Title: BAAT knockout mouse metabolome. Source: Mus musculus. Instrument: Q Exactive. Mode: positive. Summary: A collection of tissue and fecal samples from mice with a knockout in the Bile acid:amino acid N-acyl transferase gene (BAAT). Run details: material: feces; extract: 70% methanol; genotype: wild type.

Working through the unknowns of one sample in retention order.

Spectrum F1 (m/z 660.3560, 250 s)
86.096, 100% (C5H12N+)
70.065, 36% (C4H8N+)
72.081, 34% (C4H10N+)
84.044, 17% (C4H6NO+)
84.081, 17% (C5H10N+)
102.055, 14% (C4H8NO2+)
74.060, 13% (C3H8NO+)
129.102, 13% (C6H13N2O+)
155.081, 11% (C7H11N2O2+)
120.081, 10% (C8H10N+)
143.118, 10% (C7H15N2O+)
56.050, 9% (C3H6N+)
136.075, 9% (C8H10NO+)
110.071, 8% (C5H8N3+)
173.092, 8% (C7H13N2O3+)
87.055, 7% (C3H7N2O+)
183.076, 7% (C8H11N2O3+)
444.244, 5%
472.240, 5% (C20H34N5O8+)
215.139, 5% (C10H19N2O3+)
460.276, 5%
189.124, 5% (C8H17N2O3+)
172.072, 4% (C6H10N3O3+)
201.123, 4% (C9H17N2O3+)
159.077, 4% (C6H11N2O3+)
266.114, 4%
341.145, 4% (C14H21N4O6+)
85.039, 4%
Assignment: Ion formula probably C28H50N7O11+. The call may need more than this one scan.

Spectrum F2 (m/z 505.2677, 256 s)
86.096, 100% (C5H12N+)
70.065, 46% (C4H8N+)
243.134, 26% (C11H19N2O4+)
169.133, 25% (C9H17N2O+)
104.053, 21% (C4H10NS+)
217.137, 20% (C10H21N2OS+)
84.044, 16% (C4H6NO+)
56.050, 15% (C3H6N+)
120.081, 14% (C8H10N+)
245.132, 13%
197.129, 12% (C10H17N2O2+)
132.102, 11% (C6H14NO2+)
61.011, 8% (C2H5S+)
118.068, 8% (C5H12NS+)
69.070, 7% (C5H9+)
72.081, 7% (C4H10N+)
124.112, 6% (C8H14N+)
102.055, 6% (C4H8NO2+)
261.090, 6%
84.081, 6% (C5H10N+)
261.145, 5% (C11H21N2O5+)
188.073, 5% (C8H14NO2S+)
374.174, 5% (C16H28N3O5S+)
129.102, 5% (C6H13N2O+)
215.138, 5% (C10H19N2O3+)
392.183, 4%
263.143, 3%
116.071, 3%
Assignment: Ion formula probably C22H41N4O7S+.

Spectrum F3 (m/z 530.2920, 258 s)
70.065, 100% (C4H8N+)
86.096, 57% (C5H12N+)
263.138, 31% (C14H19N2O3+)
169.097, 27% (C8H13N2O2+)
141.102, 24% (C7H13N2O+)
72.081, 15% (C4H10N+)
268.165, 12% (C13H22N3O3+)
120.081, 9% (C8H10N+)
199.180, 7% (C11H23N2O+)
227.175, 6% (C12H23N2O2+)
530.297, 5% (precursor)
84.081, 5% (C5H10N+)
155.081, 4% (C7H11N2O2+)
201.123, 3%
215.139, 3%
362.206, 3%
87.100, 3%
157.133, 2%
229.154, 2%
84.044, 2%
143.117, 2%
173.129, 2%
129.102, 2%
Assignment: Ion formula probably C22H40N7O8+. The call may need more than this one scan.

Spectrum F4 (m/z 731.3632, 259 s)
70.065, 100% (C4H8N+)
120.081, 60% (C8H10N+)
229.154, 54% (C11H21N2O3+)
86.096, 44% (C5H12N+)
215.139, 31% (C10H19N2O3+)
104.053, 30% (C4H10NS+)
84.044, 20% (C4H6NO+)
56.050, 18% (C3H6N+)
102.055, 16% (C4H8NO2+)
243.133, 15% (C11H19N2O4+)
503.216, 13% (C21H35N4O8S+)
261.090, 12%
356.163, 9%
197.128, 9% (C10H17N2O2+)
61.011, 8% (C2H5S+)
84.081, 8% (C5H10N+)
267.148, 7%
129.102, 7% (C6H13N2O+)
132.102, 6% (C6H14NO2+)
374.173, 6%
295.144, 5%
424.185, 5% (C15H30N5O7S+)
181.097, 5% (C9H13N2O2+)
209.092, 4%
340.185, 4%
358.196, 4%
170.117, 4%
72.081, 3%
Assignment: Ion formula probably C32H55N6O11S+. This ion alone may not settle the call.

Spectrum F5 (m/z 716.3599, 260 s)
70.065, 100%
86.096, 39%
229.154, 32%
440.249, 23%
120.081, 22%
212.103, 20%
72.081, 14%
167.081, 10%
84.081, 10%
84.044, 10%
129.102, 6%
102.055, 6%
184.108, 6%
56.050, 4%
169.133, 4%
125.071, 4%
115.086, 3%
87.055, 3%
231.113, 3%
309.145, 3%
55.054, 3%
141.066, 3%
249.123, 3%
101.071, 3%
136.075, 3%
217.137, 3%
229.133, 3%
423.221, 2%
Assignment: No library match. Formula candidates: C33H54N3O14+ 0.15. Small ions: 167.081 C8H11N2O2+, 129.102 C6H13N2O+, 120.081 C8H10N+, 102.055 C4H8NO2+, 86.096 C5H12N+, 84.081 C5H10N+, 84.044 C4H6NO+, 72.081 C4H10N+, 70.065 C4H8N+.

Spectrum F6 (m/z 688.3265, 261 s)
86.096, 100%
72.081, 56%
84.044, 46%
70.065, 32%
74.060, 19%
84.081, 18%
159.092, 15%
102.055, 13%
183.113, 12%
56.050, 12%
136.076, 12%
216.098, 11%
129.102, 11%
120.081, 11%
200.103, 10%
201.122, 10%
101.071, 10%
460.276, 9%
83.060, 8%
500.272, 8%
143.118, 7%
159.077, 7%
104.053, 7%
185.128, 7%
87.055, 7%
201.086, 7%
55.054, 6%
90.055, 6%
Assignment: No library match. Formula: undetermined. Small ions: 159.092 C10H11N2+, 159.077 C6H11N2O3+, 143.118 C7H15N2O+, 136.076 C8H10NO+, 129.102 C6H13N2O+, 120.081 C8H10N+, 102.055 C4H8NO2+, 101.071 C4H9N2O+, 90.055 C3H8NO2+, 87.055 C3H7N2O+, 86.096 C5H12N+, 84.081 C5H10N+, 84.044 C4H6NO+, 83.060 C4H7N2+, 74.060 C3H8NO+, 72.081 C4H10N+, 70.065 C4H8N+, 56.050 C3H6N+, 55.054 C4H7+.

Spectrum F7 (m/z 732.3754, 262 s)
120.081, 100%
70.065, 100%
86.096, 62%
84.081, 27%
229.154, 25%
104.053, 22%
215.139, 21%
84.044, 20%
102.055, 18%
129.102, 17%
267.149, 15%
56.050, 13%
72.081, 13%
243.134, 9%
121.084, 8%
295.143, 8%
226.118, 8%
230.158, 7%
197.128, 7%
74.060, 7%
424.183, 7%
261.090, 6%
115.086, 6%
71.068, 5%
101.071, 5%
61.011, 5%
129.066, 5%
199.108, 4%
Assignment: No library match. Formula: undetermined. Small ions: 129.102 C6H13N2O+, 120.081 C8H10N+, 115.086 C5H11N2O+, 102.055 C4H8NO2+, 86.096 C5H12N+, 84.081 C5H10N+, 84.044 C4H6NO+, 74.060 C3H8NO+, 72.081 C4H10N+, 70.065 C4H8N+, 56.050 C3H6N+.

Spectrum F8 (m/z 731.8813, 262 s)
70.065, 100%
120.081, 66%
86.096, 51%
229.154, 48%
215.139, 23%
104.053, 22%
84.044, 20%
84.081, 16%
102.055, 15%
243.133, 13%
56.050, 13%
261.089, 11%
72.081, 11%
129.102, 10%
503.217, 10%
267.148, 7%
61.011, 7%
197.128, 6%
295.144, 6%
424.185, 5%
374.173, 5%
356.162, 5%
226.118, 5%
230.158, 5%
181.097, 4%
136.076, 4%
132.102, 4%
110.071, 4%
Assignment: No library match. Formula: undetermined. Small ions: 129.102 C6H13N2O+, 120.081 C8H10N+, 102.055 C4H8NO2+, 86.096 C5H12N+, 84.081 C5H10N+, 84.044 C4H6NO+, 72.081 C4H10N+, 70.065 C4H8N+, 56.050 C3H6N+.

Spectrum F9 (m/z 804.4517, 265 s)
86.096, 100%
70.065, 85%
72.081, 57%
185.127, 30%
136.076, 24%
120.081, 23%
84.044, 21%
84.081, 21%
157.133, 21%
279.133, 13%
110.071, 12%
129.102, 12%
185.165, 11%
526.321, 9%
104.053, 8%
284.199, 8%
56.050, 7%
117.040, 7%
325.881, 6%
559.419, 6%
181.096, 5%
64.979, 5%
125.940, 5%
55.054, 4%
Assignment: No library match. Formula: undetermined. Small ions: 157.133 C8H17N2O+, 136.076 C8H10NO+, 129.102 C6H13N2O+, 120.081 C8H10N+, 110.071 C5H8N3+, 86.096 C5H12N+, 84.081 C5H10N+, 84.044 C4H6NO+, 72.081 C4H10N+, 70.065 C4H8N+, 56.050 C3H6N+.

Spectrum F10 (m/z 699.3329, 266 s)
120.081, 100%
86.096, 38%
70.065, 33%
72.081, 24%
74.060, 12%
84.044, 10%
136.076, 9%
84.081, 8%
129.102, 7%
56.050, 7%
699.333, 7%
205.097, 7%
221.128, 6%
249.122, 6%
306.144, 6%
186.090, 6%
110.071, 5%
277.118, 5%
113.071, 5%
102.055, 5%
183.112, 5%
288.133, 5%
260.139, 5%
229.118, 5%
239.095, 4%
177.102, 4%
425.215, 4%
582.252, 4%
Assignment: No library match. Formula candidates: C33H51N2O14+ 0.25. Small ions: 136.076 C8H10NO+, 129.102 C6H13N2O+, 120.081 C8H10N+, 113.071 C5H9N2O+, 110.071 C5H8N3+, 86.096 C5H12N+, 84.081 C5H10N+, 84.044 C4H6NO+, 74.060 C3H8NO+, 72.081 C4H10N+, 70.065 C4H8N+, 56.050 C3H6N+.

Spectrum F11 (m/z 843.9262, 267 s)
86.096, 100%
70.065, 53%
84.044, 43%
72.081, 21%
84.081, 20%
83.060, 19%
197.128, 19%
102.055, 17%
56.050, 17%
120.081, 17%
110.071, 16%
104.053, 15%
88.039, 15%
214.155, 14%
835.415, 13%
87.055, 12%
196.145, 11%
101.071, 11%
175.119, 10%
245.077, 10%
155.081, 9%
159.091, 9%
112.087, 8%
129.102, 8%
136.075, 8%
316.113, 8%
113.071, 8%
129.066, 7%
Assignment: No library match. Formula: undetermined. Small ions: 155.081 C7H11N2O2+, 136.075 C8H10NO+, 129.102 C6H13N2O+, 129.066 C5H9N2O2+, 120.081 C8H10N+, 113.071 C5H9N2O+, 112.087 C5H10N3+, 110.071 C5H8N3+, 102.055 C4H8NO2+, 101.071 C4H9N2O+, 88.039 C3H6NO2+, 87.055 C3H7N2O+, 86.096 C5H12N+, 84.081 C5H10N+, 84.044 C4H6NO+, 83.060 C4H7N2+, 72.081 C4H10N+, 70.065 C4H8N+, 56.050 C3H6N+.

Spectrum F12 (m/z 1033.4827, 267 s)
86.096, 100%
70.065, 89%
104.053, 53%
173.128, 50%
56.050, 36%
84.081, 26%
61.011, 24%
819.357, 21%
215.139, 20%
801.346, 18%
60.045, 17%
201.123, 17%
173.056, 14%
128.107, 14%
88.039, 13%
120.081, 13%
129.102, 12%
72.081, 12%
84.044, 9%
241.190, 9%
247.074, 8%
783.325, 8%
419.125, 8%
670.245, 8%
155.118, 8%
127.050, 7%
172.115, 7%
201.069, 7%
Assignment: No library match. Formula: undetermined. Small ions: 173.128 C8H17N2O2+, 173.056 C6H9N2O4+, 155.118 C8H15N2O+, 129.102 C6H13N2O+, 128.107 C7H14NO+, 127.050 C5H7N2O2+, 120.081 C8H10N+, 88.039 C3H6NO2+, 86.096 C5H12N+, 84.081 C5H10N+, 84.044 C4H6NO+, 72.081 C4H10N+, 70.065 C4H8N+, 60.045 C2H6NO+, 56.050 C3H6N+.

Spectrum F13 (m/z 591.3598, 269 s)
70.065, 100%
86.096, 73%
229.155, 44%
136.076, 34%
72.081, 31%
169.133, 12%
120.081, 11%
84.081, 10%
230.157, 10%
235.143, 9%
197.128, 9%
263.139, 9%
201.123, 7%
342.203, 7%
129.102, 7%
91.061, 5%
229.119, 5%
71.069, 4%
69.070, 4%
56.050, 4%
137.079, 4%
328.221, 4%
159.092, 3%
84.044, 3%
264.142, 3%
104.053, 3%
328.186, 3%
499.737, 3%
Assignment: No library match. Formula candidates: C27H51N4O10+ 0.09. Small ions: 136.076 C8H10NO+, 129.102 C6H13N2O+, 120.081 C8H10N+, 86.096 C5H12N+, 84.081 C5H10N+, 72.081 C4H10N+, 70.065 C4H8N+.

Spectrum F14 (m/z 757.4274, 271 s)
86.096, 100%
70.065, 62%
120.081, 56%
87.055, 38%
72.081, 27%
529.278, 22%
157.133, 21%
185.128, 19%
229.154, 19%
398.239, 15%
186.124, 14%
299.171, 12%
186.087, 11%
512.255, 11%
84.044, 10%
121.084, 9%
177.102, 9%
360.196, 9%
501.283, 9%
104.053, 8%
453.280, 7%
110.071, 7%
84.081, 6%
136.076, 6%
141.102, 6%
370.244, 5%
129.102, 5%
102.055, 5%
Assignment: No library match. Formula candidates: C42H57N6O7+ 0.08. Small ions: 157.133 C8H17N2O+, 141.102 C7H13N2O+, 136.076 C8H10NO+, 129.102 C6H13N2O+, 120.081 C8H10N+, 110.071 C5H8N3+, 102.055 C4H8NO2+, 87.055 C3H7N2O+, 86.096 C5H12N+, 84.081 C5H10N+, 84.044 C4H6NO+, 72.081 C4H10N+, 70.065 C4H8N+.

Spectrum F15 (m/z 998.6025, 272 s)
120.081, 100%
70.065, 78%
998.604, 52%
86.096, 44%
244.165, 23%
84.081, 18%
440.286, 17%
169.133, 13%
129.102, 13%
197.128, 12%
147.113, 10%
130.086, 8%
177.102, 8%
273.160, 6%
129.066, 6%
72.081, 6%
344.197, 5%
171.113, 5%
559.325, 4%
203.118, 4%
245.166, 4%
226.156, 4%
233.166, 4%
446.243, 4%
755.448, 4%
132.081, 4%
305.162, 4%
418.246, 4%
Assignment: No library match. Formula: undetermined. Small ions: 171.113 C8H15N2O2+, 169.133 C9H17N2O+, 147.113 C6H15N2O2+, 130.086 C6H12NO2+, 129.102 C6H13N2O+, 129.066 C5H9N2O2+, 120.081 C8H10N+, 86.096 C5H12N+, 84.081 C5H10N+, 72.081 C4H10N+, 70.065 C4H8N+.

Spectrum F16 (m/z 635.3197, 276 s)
70.065, 100% (C4H8N+)
86.096, 33% (C5H12N+)
183.149, 32% (C10H19N2O+)
431.232, 21%
120.081, 20% (C8H10N+)
211.144, 16% (C11H19N2O2+)
72.081, 12% (C4H10N+)
177.102, 7% (C10H13N2O+)
302.149, 6%
486.270, 6% (C25H36N5O5+)
129.102, 4% (C6H13N2O+)
458.278, 4%
282.181, 3%
84.081, 3%
110.071, 3%
136.076, 2%
415.234, 2%
Assignment: C30H47N6O7S+; most likely C30H46N6O7S as [M+H]+. No structure assigned.

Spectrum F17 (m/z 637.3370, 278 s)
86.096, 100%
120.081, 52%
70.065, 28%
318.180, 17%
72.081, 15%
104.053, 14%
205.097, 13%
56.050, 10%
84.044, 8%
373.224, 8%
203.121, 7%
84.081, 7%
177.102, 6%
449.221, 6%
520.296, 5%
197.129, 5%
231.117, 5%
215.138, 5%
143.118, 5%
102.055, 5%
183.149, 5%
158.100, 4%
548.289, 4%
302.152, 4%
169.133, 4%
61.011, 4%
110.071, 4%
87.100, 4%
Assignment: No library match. Formula: undetermined. Small ions: 120.081 C8H10N+, 86.096 C5H12N+, 84.081 C5H10N+, 84.044 C4H6NO+, 72.081 C4H10N+, 70.065 C4H8N+, 56.050 C3H6N+.

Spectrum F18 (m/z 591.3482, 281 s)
120.081, 100% (C8H10N+)
86.096, 82% (C5H12N+)
191.118, 34% (C11H15N2O+)
432.260, 22% (C22H34N5O4+)
219.113, 21% (C12H15N2O2+)
460.254, 18% (C23H34N5O5+)
143.118, 14% (C7H15N2O+)
347.171, 12% (C17H23N4O4+)
70.065, 12% (C4H8N+)
242.150, 10% (C11H20N3O3+)
171.113, 8% (C8H15N2O2+)
313.187, 7% (C14H25N4O4+)
259.180, 7% (C16H23N2O+)
415.231, 6%
290.150, 6% (C15H20N3O3+)
276.134, 5% (C14H18N3O3+)
373.244, 5% (C17H33N4O5+)
112.112, 5% (C7H14N+)
591.345, 4% (precursor)
231.112, 4%
72.081, 4%
245.186, 4%
287.175, 4%
197.128, 3%
132.102, 3%
304.127, 3%
302.208, 3%
344.196, 3%
Assignment: Tentatively CCC(C)C(NC(=O)C(C)NC(=O)C(Cc1ccccc1)NC(=O)CNC(=O)C(C)N)C(=O)NC(CC(C)C)C(=O)O or a related isomer (C29H46N6O7, [M+H]+).

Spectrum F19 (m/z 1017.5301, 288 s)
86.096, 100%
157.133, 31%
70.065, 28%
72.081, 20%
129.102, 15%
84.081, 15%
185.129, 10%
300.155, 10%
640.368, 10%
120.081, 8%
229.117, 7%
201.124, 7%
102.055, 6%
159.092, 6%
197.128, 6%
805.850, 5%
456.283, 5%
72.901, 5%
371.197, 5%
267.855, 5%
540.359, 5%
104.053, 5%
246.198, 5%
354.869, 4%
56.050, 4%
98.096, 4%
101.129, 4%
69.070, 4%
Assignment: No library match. Formula: undetermined. Small ions: 159.092 C10H11N2+, 157.133 C8H17N2O+, 129.102 C6H13N2O+, 120.081 C8H10N+, 102.055 C4H8NO2+, 86.096 C5H12N+, 84.081 C5H10N+, 72.081 C4H10N+, 70.065 C4H8N+.
